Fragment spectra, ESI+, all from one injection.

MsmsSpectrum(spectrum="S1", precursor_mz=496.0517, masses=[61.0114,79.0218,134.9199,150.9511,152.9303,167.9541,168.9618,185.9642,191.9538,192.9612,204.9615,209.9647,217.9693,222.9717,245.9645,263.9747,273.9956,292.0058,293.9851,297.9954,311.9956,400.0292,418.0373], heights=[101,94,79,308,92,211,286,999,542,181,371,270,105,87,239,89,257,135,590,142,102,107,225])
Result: Likely inorganic or metal-containing ion. (p = 0.80).

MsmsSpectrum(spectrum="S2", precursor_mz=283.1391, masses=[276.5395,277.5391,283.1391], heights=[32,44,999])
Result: Composition C12H19N4O4+; not identified further. This scan alone may not settle the call.

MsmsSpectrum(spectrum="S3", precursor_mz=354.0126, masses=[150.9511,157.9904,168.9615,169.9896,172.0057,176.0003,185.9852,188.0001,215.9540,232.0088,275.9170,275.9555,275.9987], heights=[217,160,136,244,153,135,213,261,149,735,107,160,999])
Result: Unassigned.
